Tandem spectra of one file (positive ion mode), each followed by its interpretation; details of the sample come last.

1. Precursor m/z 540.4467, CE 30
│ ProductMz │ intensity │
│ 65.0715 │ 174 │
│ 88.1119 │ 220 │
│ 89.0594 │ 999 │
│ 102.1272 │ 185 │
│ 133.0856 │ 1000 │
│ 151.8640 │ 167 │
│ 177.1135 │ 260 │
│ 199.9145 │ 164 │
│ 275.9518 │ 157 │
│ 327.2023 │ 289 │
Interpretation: Ion formula C28H62NO8+; adduct and structure open. Class: Organooxygen compounds. A better scan would help confirm this. Confidence 0.97. The spectrum may be mixed. Observed at 19.4 min.

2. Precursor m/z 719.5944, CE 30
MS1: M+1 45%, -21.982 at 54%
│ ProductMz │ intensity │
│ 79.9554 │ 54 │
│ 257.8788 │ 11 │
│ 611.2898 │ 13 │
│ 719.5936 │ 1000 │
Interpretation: Best ion formula, uncertain: C46H80NaO4+. Another ion of the same compound would help confirm this. Observed at 19.3 min.

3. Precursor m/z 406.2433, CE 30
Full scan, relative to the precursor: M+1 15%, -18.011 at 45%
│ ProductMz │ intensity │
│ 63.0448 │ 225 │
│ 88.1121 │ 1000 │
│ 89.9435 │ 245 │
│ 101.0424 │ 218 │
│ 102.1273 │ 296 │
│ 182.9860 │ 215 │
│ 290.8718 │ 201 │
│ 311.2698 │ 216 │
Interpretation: Best ion formula, uncertain: C19H36NO8+. A better scan would help confirm this. Confidence 0.85. Observed at 19.4 min.
Peak assignments: m/z 63.0448 C2H7O2+

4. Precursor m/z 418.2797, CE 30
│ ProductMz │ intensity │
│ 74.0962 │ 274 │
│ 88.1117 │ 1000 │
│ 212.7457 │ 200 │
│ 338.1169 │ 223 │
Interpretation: Best ion formula, uncertain: C21H40NO7+. A better scan would help confirm this. Confidence 0.83. The spectrum may be mixed. Observed at 19.3 min.
Peak assignments: m/z 74.0962 C4H12N+ | m/z 88.1117 C5H14N+

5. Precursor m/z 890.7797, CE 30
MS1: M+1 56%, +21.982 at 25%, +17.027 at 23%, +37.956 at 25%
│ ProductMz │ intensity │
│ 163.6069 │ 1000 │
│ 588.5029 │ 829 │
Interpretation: Best ion formula, uncertain: C55H104NO7+. A better scan would help confirm this. Some main peaks are unassigned, so the spectrum may be mixed. Observed at 19.3 min.

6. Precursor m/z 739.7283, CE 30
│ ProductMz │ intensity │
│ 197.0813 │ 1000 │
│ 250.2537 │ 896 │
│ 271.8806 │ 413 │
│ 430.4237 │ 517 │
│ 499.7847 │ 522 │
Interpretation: Best ion formula, uncertain: C46H95N2O4+. The spectrum may be mixed. Observed at 19.4 min.

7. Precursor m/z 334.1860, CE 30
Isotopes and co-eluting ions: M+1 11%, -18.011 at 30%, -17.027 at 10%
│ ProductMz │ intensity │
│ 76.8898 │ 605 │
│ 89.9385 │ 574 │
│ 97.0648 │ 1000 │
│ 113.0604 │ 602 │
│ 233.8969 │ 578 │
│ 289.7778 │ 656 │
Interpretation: Ion formula C15H28NO7+; adduct and structure open. A better scan would help confirm this. Some main peaks are unassigned, so the spectrum may be mixed. Observed at 19.4 min.

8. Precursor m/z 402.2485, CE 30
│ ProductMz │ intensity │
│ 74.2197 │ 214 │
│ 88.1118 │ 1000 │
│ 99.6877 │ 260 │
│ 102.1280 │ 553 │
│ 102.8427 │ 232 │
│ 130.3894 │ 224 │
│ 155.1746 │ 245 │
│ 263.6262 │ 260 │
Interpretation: Best ion formula, uncertain: C20H36NO7+. Another ion of the same compound would help confirm this. Confidence 0.80. The spectrum may be mixed. Observed at 19.3 min.
Peak assignments: m/z 88.1118 C5H14N+ | m/z 102.1280 C6H16N+

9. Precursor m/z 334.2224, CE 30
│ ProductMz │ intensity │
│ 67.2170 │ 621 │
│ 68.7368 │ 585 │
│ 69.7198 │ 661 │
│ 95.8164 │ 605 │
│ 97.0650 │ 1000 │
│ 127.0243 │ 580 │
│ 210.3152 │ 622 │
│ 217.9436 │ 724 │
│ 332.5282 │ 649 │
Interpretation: Ion formula C16H32NO6+; adduct and structure open. A better scan would help confirm this. Some main peaks are unassigned, so the spectrum may be mixed. The spectrum may be mixed. Observed at 19.4 min.

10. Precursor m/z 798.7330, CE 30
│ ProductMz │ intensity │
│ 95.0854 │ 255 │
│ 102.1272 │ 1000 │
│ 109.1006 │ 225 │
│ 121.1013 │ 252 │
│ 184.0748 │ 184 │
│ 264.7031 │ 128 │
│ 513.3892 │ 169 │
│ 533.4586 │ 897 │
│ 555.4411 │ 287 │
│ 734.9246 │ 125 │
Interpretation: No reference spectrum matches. No formula scored well. Small ions: 121.1013 C9H13+, 109.1006 C8H13+, 102.1272 C6H16N+, 95.0854 C7H11+. The spectrum may be mixed. Observed at 19.4 min.

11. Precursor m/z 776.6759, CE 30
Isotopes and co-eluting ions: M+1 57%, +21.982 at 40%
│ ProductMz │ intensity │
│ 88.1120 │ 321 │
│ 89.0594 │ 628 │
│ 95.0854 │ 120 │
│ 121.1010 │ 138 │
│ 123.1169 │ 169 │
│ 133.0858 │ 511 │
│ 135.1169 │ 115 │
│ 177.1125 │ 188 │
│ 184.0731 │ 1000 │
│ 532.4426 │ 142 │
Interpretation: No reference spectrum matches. No formula scored well. Small ions: 135.1169 C10H15+, 133.0858 C6H13O3+, 123.1169 C9H15+, 121.1010 C9H13+, 95.0854 C7H11+, 89.0594 C4H9O2+, 88.1120 C5H14N+. Possible markers: 133.0858 (polyethylene glycol unit), 89.0594 (polyethylene glycol unit). Observed at 19.3 min.

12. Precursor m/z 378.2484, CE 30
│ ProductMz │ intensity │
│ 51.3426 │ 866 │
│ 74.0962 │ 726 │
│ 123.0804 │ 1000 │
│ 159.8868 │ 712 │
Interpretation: Best ion formula, uncertain: C18H36NO7+. Confidence 0.87. The spectrum may be mixed. Observed at 19.3 min.
Peak assignments: m/z 74.0962 C4H12N+ | m/z 123.0804 C8H11O+

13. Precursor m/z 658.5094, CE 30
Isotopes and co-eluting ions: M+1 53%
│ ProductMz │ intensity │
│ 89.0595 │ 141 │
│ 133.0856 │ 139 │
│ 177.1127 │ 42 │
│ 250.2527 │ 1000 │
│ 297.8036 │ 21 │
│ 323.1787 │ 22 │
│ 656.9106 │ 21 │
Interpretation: Ion formula C33H72NO11+; adduct and structure open. Class: Organooxygen compounds. A better scan would help confirm this. Confidence 0.93. Observed at 19.4 min.
Peak assignments: m/z 89.0595 C4H9O2+ | m/z 133.0856 C6H13O3+ | m/z 177.1127 C8H17O4+ | m/z 250.2527 C17H32N+

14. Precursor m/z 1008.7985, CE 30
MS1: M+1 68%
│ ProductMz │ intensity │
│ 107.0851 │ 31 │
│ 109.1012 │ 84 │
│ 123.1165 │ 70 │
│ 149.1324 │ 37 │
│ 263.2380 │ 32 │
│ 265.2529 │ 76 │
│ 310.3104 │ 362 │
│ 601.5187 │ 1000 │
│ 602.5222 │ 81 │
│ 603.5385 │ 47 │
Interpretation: C59H111NO9P+; most likely C59H110NO9P as [M+H]+. No structure assigned. Class: Glycerophospholipids. Confidence 0.96. Observed at 19.4 min.
Chance of each structure for C59H110NO9P [M+H]+: CCCCCC=CCC=CCCCCCCCC(=O)OC(COC(=O)CCCCCCCCCC=CCCCCCC)COP(=O)(O)OCCNC(=O)CCCCCCCCCCCCCCCCC, p=29% | something else, p=71%
Peak assignments: m/z 109.1012 C8H13+ | m/z 123.1165 C9H15+ | m/z 265.2529 C18H33O+ | m/z 310.3104 C20H40NO+ | m/z 601.5187 C39H69O4+

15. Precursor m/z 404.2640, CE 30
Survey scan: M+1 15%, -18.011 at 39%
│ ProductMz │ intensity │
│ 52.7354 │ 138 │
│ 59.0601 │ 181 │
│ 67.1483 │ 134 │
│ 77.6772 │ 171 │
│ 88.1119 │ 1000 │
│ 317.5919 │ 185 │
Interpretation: Best ion formula, uncertain: C20H38NO7+. A better scan would help confirm this. Confidence 0.84. Observed at 19.4 min.
Peak assignments: m/z 88.1119 C5H14N+

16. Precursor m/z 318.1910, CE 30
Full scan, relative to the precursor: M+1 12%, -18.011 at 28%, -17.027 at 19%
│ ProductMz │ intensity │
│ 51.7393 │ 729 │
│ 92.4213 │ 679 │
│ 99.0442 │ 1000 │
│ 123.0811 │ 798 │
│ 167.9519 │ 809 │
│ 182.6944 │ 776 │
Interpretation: Best ion formula, uncertain: C15H28NO6+. A better scan would help confirm this. Some main peaks are unassigned, so the spectrum may be mixed. Observed at 19.4 min.

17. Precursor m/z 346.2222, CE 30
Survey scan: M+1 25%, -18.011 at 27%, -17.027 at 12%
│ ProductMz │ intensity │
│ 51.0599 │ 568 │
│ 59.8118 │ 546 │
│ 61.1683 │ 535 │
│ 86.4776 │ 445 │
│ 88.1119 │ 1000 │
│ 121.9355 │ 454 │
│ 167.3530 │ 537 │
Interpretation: Best ion formula, uncertain: C17H32NO6+. A better scan would help confirm this. Some main peaks are unassigned, so the spectrum may be mixed. Observed at 19.3 min.

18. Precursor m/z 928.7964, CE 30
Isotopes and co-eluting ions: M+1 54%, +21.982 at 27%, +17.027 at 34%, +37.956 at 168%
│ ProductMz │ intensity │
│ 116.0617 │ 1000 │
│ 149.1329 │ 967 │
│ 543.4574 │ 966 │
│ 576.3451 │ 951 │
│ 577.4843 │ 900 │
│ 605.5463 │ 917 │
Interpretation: Ion formula C58H106NO7+; adduct and structure open. A better scan would help confirm this. Observed at 19.3 min.

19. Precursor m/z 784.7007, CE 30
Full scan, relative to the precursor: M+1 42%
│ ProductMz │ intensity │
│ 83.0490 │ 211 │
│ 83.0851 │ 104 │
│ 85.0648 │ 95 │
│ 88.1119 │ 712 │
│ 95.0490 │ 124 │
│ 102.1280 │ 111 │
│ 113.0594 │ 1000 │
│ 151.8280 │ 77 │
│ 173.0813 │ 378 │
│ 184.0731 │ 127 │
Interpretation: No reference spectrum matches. No formula scored well. Small ions: 113.0594 C6H9O2+, 95.0490 C6H7O+, 88.1119 C5H14N+, 85.0648 C5H9O+, 83.0851 C6H11+, 83.0490 C5H7O+. Observed at 19.4 min.

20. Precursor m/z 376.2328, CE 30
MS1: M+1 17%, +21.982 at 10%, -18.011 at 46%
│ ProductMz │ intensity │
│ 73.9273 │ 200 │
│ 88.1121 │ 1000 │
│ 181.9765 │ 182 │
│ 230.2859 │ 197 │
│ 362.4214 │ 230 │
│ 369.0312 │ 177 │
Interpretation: Best ion formula, uncertain: C18H34NO7+. A better scan would help confirm this. Confidence 0.84. Observed at 19.4 min.
Peak assignments: m/z 88.1121 C5H14N+

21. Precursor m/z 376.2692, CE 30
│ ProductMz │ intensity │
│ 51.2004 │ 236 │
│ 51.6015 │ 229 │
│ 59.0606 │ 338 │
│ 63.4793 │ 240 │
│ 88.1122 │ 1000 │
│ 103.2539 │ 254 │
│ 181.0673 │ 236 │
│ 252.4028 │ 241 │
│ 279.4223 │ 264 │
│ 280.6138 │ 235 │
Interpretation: Best ion formula, uncertain: C19H38NO6+. Some main peaks are unassigned, so the spectrum may be mixed. The spectrum may be mixed. Observed at 19.4 min.

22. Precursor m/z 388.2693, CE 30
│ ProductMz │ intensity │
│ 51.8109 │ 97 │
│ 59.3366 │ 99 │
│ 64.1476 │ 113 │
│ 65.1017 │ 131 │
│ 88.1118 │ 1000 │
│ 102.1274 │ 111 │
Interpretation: Best ion formula, uncertain: C20H38NO6+. A better scan would help confirm this. Confidence 0.82. The spectrum may be mixed. Observed at 19.3 min.
Chance of each structure for C20H34O6 [M+NH4]+: TXB2, CCCCCC(O)C=CC1OC(O)CC(O)C1CC=CCCCC(=O)O, p=10% | something else, p=90%
Peak assignments: m/z 88.1118 C5H14N+ | m/z 102.1274 C6H16N+

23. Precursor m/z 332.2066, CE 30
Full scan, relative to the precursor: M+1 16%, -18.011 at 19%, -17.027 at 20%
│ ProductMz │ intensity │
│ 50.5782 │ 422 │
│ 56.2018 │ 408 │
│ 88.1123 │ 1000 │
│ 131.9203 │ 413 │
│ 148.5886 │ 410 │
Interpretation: Best ion formula, uncertain: C16H30NO6+. A better scan would help confirm this. Some main peaks are unassigned, so the spectrum may be mixed. Observed at 19.4 min.

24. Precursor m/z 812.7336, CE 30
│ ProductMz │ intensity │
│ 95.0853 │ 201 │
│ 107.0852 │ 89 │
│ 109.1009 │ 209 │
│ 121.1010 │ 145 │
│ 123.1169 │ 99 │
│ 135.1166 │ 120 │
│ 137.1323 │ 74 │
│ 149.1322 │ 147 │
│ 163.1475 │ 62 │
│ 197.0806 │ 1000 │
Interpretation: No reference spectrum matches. No formula scored well. Small ions: 163.1475 C12H19+, 149.1322 C11H17+, 137.1323 C10H17+, 135.1166 C10H15+, 123.1169 C9H15+, 121.1010 C9H13+, 109.1009 C8H13+, 107.0852 C8H11+, 95.0853 C7H11+. The spectrum may be mixed. Observed at 19.4 min.

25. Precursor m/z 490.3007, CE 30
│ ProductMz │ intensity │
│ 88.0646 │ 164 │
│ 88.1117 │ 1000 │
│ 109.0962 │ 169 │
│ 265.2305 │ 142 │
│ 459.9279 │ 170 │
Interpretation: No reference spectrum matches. No formula scored well. Small ions: 88.1117 C5H14N+. The spectrum may be mixed. Observed at 19.3 min.

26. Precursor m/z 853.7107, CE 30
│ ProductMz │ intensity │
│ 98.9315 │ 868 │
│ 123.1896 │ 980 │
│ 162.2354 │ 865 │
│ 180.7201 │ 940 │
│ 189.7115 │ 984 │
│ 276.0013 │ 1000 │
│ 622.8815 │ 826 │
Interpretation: Best ion formula, uncertain: C54H94NO6+. What was isolated is the M+1 isotope of that ion. The spectrum may be mixed. Observed at 19.4 min.

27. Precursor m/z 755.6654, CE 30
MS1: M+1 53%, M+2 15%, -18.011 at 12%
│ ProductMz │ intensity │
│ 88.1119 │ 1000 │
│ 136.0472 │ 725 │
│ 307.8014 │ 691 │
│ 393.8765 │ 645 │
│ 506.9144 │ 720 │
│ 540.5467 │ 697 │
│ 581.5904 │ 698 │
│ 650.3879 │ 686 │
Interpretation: Best ion formula, uncertain: C48H87N2O4+. Another ion of the same compound would help confirm this. Observed at 19.3 min.

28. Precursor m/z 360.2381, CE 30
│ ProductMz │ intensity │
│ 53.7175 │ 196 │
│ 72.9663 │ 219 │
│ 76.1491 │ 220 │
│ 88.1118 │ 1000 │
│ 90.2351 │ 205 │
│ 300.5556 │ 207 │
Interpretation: Best ion formula, uncertain: C18H34NO6+. Another ion of the same compound would help confirm this. Some main peaks are unassigned, so the spectrum may be mixed. The spectrum may be mixed. Observed at 19.3 min.

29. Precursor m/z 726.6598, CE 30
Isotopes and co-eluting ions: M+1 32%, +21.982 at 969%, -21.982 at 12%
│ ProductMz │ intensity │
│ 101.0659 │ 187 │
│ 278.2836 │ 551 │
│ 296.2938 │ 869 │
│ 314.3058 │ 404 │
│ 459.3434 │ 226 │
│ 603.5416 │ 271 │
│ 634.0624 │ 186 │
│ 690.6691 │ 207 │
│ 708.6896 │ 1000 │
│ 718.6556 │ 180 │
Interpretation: Best ion formula, uncertain: C44H88NO6+. Some main peaks are unassigned, so the spectrum may be mixed. Observed at 19.4 min.

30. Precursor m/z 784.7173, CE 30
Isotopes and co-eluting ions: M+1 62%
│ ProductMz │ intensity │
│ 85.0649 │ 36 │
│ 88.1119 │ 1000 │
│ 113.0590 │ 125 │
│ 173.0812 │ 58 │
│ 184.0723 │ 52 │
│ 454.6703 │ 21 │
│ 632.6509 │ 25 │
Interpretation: Best ion formula, uncertain: C51H94NO4+. A better scan would help confirm this. Confidence 0.73. Observed at 19.3 min.
Peak assignments: m/z 113.0590 C6H9O2+ | m/z 173.0812 C8H13O4+

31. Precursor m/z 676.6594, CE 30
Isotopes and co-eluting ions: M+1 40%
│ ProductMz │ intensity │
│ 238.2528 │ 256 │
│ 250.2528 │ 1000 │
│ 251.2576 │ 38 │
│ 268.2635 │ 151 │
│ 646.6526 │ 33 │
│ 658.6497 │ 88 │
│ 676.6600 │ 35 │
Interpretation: A weak lead: Cer 44:2;O2, C44H85NO3, [M+H]+. Confidence 0.58. Observed at 19.4 min.
Peak assignments: m/z 238.2528 C16H32N+ | m/z 250.2528 C17H32N+ | m/z 268.2635 C17H34NO+ | m/z 658.6497 C44H84NO2+ (H2O lost) | m/z 676.6600 precursor

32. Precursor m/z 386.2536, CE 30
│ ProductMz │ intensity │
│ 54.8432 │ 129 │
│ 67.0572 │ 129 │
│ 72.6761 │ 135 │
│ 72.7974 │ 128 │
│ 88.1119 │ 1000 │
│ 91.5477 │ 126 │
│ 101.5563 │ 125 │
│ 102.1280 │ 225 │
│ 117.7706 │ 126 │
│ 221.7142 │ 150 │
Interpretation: Best ion formula, uncertain: C20H36NO6+. Confidence 0.68. The spectrum may be mixed. Observed at 19.4 min.
Peak assignments: m/z 88.1119 C5H14N+ | m/z 102.1280 C6H16N+

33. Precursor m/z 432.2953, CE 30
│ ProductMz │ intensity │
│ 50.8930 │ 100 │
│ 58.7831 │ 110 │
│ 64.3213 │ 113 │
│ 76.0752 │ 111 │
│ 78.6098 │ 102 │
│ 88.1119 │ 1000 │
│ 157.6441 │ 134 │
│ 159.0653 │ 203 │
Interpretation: Best ion formula, uncertain: C22H42NO7+. Confidence 0.64. The spectrum may be mixed. Observed at 19.4 min.
Peak assignments: m/z 76.0752 C3H10NO+ | m/z 88.1119 C5H14N+ | m/z 159.0653 C7H11O4+

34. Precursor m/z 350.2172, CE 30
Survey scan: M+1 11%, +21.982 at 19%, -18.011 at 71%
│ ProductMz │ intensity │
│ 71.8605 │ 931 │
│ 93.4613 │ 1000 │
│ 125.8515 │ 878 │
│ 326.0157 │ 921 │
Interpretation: Best ion formula, uncertain: C16H32NO7+. Another ion of the same compound would help confirm this. Some main peaks are unassigned, so the spectrum may be mixed. Observed at 19.4 min.

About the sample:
Source: Caenorhabditis elegans
Instrument: Thermo Orbitrap ID-X Tribrid
Run details: material: whole worms (day 1 adults); genotype: osm-8(dr170) ptr-23(dr180) double mutant; time: day 1 adult; medium: NGM plates with OP50, 51 mM NaCl; method: positive mode lipidomics, C18; sample source: C.Elegans tissue
Dataset: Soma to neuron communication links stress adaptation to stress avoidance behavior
